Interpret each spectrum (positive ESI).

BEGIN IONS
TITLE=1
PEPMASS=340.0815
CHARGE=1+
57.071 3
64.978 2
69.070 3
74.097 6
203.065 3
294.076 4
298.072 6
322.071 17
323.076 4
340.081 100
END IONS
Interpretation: Ion formula probably C18H14NO6+. (p = 0.82). Elutes at 11.6 min.
Peaks: m/z 340.081 C18H14NO6+ precursor; m/z 322.071 C18H12NO5+ loss of H2O; m/z 298.072 C16H12NO5+ loss of C2H2O; m/z 294.076 C17H12NO4+ loss of CH2O2

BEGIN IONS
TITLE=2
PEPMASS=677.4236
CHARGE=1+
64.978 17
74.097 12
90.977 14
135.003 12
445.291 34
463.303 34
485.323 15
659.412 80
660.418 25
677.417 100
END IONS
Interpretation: No annotation. Elutes at 11.7 min.

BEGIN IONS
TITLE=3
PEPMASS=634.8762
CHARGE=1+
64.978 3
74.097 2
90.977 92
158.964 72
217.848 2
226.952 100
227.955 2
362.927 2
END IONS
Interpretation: Likely inorganic or metal-containing ion. (p = 0.80). Elutes at 11.7 min.

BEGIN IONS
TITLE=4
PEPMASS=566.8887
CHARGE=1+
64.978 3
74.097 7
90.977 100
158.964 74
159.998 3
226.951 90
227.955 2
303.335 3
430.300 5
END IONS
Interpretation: Likely inorganic or metal-containing ion. (p = 0.80). Elutes at 11.5 min.

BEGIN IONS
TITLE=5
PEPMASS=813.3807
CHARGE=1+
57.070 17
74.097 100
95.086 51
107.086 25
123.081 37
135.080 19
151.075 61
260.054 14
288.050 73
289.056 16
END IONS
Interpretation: Tentatively CCCCOC(=O)Nc1c2c(O)c3c(O)c(C)c4c(c3c1O)C(=O)C(C)(OC=CC(OC)C(C)C(OC(C)=O)C(C)C(O)C(C)C(O)C(C)C=CC=C(C)C(=O)N2)O4 or a related isomer (C42H56N2O14, [M+H]+). (p = 0.52). Elutes at 11.6 min.
Structure candidates for C42H56N2O14 [M+H]+, most likely first: COC1C=COC2(C)Oc3c(C)c(O)c4c(O)c(c(NC(=O)OCC(C)C)c(O)c4c3C2=O)NC(=O)C(C)=CC=CC(C)C(O)C(C)C(O)C(C)C(OC(C)=O)C1C (0.06); CCCCOC(=O)Nc1c2c(O)c3c(O)c(C)c4c(c3c1O)C(=O)C(C)(OC=CC(OC)C(C)C(OC(C)=O)C(C)C(O)C(C)C(O)C(C)C=CC=C(C)C(=O)N2)O4 (0.04); CCN(CC)C(=O)Oc1c2c(O)c3c(O)c(C)c4c(c3c1O)C(=O)C(C)(OC=CC(OC)C(C)C(OC(C)=O)C(C)C(O)C(C)C(O)C(C)C=CC=C(C)C(=O)N2)O4 (in silico) (0.03); CCOCCON=Cc1c2c(O)c3c(O)c(C)c4c(c3c1O)C(=O)C(C)(OC=CC(OC)C(C)C(OC(C)=O)C(C)C(O)C(C)C(O)C(C)C=CC=C(C)C(=O)N2)O4 (0.03); none of these (0.84)
Peaks: m/z 288.050 C14H10NO6+; m/z 151.075 C9H11O2+; m/z 135.080 C9H11O+; m/z 123.081 C8H11O+; m/z 107.086 C8H11+; m/z 95.086 C7H11+; m/z 74.097 C4H12N+; m/z 57.070 C4H9+

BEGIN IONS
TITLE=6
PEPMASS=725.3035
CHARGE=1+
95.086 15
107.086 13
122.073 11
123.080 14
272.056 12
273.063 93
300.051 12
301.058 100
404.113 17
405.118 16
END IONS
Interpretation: Small ions: 123.080 C8H11O+, 107.086 C8H11+, 95.086 C7H11+. Elutes at 11.6 min.

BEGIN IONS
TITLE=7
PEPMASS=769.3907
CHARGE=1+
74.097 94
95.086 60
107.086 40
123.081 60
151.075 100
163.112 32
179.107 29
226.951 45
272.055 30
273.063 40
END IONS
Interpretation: Tentatively CCCNCc1c2c(O)c3c(O)c(C)c4c(c3c1O)C(=O)C(C)(OC=CC(OC)C(C)C(OC(C)=O)C(C)C(O)C(C)C(O)C(C)C=CC=C(C)C(=O)N2)O4 or a related isomer (C41H56N2O12, [M+H]+). (p = 0.52). Elutes at 11.6 min.
Structure candidates for C41H56N2O12 [M+H]+, most likely first: CCN(CC)C(=O)COc1cc2c(O)c3c(O)c(C)c4c(c13)C(=O)C(C)(OC=CC(OC)C(C)C(O)C(C)C(O)C(C)C(O)C(C)C=CC=C(C)C(=O)N2)O4 (0.29); CCCNCc1c2c(O)c3c(O)c(C)c4c(c3c1O)C(=O)C(C)(OC=CC(OC)C(C)C(OC(C)=O)C(C)C(O)C(C)C(O)C(C)C=CC=C(C)C(=O)N2)O4 (0.07); none of these (0.64)
Peaks: m/z 273.063 C14H11NO5+•; m/z 272.055 C14H10NO5+; m/z 179.107 C11H15O2+; m/z 163.112 C11H15O+; m/z 151.075 C9H11O2+; m/z 123.081 C8H11O+; m/z 107.086 C8H11+; m/z 95.086 C7H11+; m/z 74.097 C4H12N+

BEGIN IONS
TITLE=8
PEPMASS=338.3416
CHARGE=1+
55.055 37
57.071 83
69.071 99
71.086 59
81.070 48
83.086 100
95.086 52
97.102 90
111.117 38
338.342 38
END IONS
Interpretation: C22H44NO+; most likely C22H43NO as [M+H]+. No structure assigned. Class: Fatty Acyls. (p = 0.94). Elutes at 11.7 min.
Peaks: m/z 338.342 C22H44NO+ precursor; m/z 111.117 C8H15+; m/z 97.102 C7H13+; m/z 95.086 C7H11+; m/z 83.086 C6H11+; m/z 81.070 C6H9+; m/z 71.086 C5H11+; m/z 69.071 C5H9+; m/z 57.071 C4H9+; m/z 55.055 C4H7+

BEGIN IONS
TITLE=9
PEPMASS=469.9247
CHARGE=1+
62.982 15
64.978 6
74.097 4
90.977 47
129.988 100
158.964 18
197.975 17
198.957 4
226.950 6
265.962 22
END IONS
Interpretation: Likely inorganic or metal-containing ion. (p = 0.80). Elutes at 11.8 min.

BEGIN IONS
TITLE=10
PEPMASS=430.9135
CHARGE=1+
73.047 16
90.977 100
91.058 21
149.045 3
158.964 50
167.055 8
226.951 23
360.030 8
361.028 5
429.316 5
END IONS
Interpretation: Probably not a sample metabolite as such: salt cluster ion, C6H6O12Na7+. (p = 0.84). Elutes at 11.5 min.

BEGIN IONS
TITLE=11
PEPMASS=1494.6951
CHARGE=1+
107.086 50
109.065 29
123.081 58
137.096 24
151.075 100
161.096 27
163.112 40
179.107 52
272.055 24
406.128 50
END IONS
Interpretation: Small ions: 163.112 C11H15O+, 161.096 C11H13O+, 137.096 C9H13O+, 123.081 C8H11O+, 109.065 C7H9O+, 107.086 C8H11+. Elutes at 11.6 min.

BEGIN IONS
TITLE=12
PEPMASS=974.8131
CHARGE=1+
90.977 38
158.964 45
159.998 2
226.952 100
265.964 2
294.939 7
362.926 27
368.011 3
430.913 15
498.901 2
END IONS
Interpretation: Probably not a sample metabolite as such: salt cluster ion, C14H10O24F6Na13+. (p = 0.88). Elutes at 11.7 min.

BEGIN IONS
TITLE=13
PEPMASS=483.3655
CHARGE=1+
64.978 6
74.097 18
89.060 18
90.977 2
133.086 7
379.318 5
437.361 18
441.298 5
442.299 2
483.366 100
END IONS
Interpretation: Ion formula probably C26H52NaO6+. This scan alone may not settle the call. (p = 0.69). Elutes at 11.7 min.
Peaks: m/z 483.366 C26H52NaO6+ precursor; m/z 437.361 C25H50NaO4+ loss of CH2O2; m/z 379.318 C22H44NaO3+ loss of C4H8O3

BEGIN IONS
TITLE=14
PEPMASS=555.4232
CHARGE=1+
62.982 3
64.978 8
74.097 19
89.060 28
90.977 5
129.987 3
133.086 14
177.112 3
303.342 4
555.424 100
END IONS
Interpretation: Tentatively CCCCCCCCC=CCCCCCCCCOCCOCCOCCOCCOCCOCCO or a related isomer (C30H60O7, [M+Na]+). Class: Organooxygen compounds. This ion alone may not settle the call. (p = 0.58). Elutes at 11.4 min.

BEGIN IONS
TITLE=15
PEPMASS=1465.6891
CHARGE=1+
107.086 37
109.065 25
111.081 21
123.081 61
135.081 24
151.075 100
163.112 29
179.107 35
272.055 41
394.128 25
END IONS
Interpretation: Small ions: 163.112 C11H15O+, 135.081 C9H11O+, 123.081 C8H11O+, 111.081 C7H11O+, 109.065 C7H9O+, 107.086 C8H11+. Elutes at 11.8 min.

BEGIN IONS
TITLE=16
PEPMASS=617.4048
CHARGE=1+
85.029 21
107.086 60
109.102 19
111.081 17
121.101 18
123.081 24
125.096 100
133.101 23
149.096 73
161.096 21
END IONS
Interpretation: Ion formula probably C36H57O8+. (p = 0.58). Elutes at 11.4 min.
Peaks: m/z 161.096 C11H13O+; m/z 149.096 C10H13O+; m/z 133.101 C10H13+; m/z 125.096 C8H13O+; m/z 123.081 C8H11O+; m/z 121.101 C9H13+; m/z 111.081 C7H11O+; m/z 109.102 C8H13+; m/z 107.086 C8H11+; m/z 85.029 C4H5O2+

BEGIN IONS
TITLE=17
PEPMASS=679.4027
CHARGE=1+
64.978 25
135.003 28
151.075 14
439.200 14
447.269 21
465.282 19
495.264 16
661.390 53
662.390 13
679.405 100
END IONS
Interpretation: The ion is C35H60NaO11+. Elutes at 11.8 min.

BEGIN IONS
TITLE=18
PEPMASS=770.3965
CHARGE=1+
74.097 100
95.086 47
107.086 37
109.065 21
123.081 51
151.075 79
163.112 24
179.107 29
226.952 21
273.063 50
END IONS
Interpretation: Small ions: 163.112 C11H15O+, 123.081 C8H11O+, 109.065 C7H9O+, 107.086 C8H11+, 95.086 C7H11+, 74.097 C4H12N+. Elutes at 11.7 min.

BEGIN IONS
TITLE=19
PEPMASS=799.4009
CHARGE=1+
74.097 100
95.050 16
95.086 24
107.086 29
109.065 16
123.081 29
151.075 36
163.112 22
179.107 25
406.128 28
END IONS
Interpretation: Ion formula probably C42H59N2O13+. (p = 0.61). Elutes at 11.6 min.
Peaks: m/z 406.128 C23H20NO6+; m/z 179.107 C11H15O2+; m/z 163.112 C11H15O+; m/z 151.075 C9H11O2+; m/z 123.081 C8H11O+; m/z 109.065 C7H9O+; m/z 107.086 C8H11+; m/z 95.086 C7H11+; m/z 95.050 C6H7O+; m/z 74.097 C4H12N+

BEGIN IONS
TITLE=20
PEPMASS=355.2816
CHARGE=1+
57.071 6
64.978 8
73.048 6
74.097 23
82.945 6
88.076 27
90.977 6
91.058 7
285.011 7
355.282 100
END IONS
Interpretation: Likely siloxane background ion. This scan alone may not settle the call. (p = 0.93). Elutes at 11.7 min.

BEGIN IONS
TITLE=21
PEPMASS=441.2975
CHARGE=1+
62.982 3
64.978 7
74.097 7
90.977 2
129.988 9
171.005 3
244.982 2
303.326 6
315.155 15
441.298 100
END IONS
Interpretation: The ion is C26H42NaO4+. Elutes at 11.7 min.

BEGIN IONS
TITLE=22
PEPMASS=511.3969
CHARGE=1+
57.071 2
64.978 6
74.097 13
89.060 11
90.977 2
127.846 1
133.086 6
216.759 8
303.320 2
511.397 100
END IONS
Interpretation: Ion formula probably C28H56NaO6+. This ion alone may not settle the call. Elutes at 11.4 min.

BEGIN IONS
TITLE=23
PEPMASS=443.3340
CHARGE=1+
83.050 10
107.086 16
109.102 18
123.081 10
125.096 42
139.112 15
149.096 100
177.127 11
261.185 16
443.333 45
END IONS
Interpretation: Small ions: 149.096 C10H13O+, 139.112 C9H15O+, 125.096 C8H13O+, 123.081 C8H11O+, 109.102 C8H13+, 107.086 C8H11+, 83.050 C5H7O+. Elutes at 11.5 min.

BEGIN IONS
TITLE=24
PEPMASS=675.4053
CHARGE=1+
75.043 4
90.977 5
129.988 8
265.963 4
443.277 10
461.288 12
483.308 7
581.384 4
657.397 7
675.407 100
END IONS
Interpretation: C36H60NaO10+; most likely C36H60O10 as [M+Na]+. No structure assigned. This scan alone may not settle the call. (p = 0.74). Elutes at 11.5 min.
Structure candidates for C36H60O10 [M+Na]+, most likely first: CCC1(C2OC(C3OC(C)(O)C(C)CC3C)CC2C)C=CC(C2(C)CCC3(CC(O)C(C)C(C(C)C(OC)C(C)C(=O)O)O3)O2)O1 (in silico) (0.11); CCC12CCC(O1)C1(C)CCC3(CC(O)C(C)C(O3)C(C)C(OC)C(C)C(=O)OCC3(O)OC(C(C)CC3C)C3CC(C)C2O3)O1 (0.06); none of these (0.83)
Peaks: m/z 675.407 C36H60NaO10+ precursor; m/z 657.397 C36H58NaO9+ loss of H2O; m/z 581.384 C36H53O6+ loss of H7NaO4; m/z 483.308 C28H44NaO5+ loss of C8H16O5; m/z 461.288 C25H42NaO6+; m/z 443.277 C25H40NaO5+

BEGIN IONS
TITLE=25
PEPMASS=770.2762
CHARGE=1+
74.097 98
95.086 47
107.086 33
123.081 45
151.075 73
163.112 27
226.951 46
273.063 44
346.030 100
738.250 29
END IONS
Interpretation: Small ions: 163.112 C11H15O+, 123.081 C8H11O+, 107.086 C8H11+, 95.086 C7H11+, 74.097 C4H12N+. Elutes at 11.6 min.

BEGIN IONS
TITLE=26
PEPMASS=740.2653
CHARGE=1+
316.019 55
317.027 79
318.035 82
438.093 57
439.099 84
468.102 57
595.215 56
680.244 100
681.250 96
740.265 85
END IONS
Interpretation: Mass differences fit C2H4O2 to 680.244. Elutes at 11.8 min.

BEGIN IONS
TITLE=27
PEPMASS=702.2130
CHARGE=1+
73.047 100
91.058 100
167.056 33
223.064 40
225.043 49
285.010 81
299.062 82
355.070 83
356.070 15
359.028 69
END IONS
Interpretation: Likely siloxane background ion. (p = 0.95). Elutes at 11.5 min.

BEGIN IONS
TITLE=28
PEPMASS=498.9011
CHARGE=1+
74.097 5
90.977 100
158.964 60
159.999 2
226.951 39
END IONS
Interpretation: Probably not a sample metabolite as such: salt cluster ion, C7H3O10F6Na6+. (p = 0.96). Elutes at 11.6 min.

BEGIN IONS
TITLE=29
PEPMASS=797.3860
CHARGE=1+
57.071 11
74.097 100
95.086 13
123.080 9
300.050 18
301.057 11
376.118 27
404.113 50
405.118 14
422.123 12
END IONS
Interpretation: Ion formula probably C42H57N2O13+. This scan alone may not settle the call. (p = 0.76). Elutes at 11.5 min.
Peaks: m/z 422.123 C23H20NO7+; m/z 404.113 C23H18NO6+; m/z 376.118 C22H18NO5+; m/z 301.057 C12H13O9+; m/z 123.080 C8H11O+; m/z 95.086 C7H11+; m/z 74.097 C4H12N+; m/z 57.071 C4H9+

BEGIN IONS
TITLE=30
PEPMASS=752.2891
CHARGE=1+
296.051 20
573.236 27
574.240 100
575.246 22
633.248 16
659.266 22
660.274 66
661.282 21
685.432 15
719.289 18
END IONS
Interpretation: C37H47NNaO14+; most likely C37H47NO14 as [M+Na]+. No structure assigned. Elutes at 11.8 min.

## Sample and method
MS platform: Q Exactive HF
Preparation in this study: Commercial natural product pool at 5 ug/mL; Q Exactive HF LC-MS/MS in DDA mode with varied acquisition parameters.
This injection: method: DDA, isolation window setting 3; material: commercial natural products pool; dose: 5 ug/mL
Project: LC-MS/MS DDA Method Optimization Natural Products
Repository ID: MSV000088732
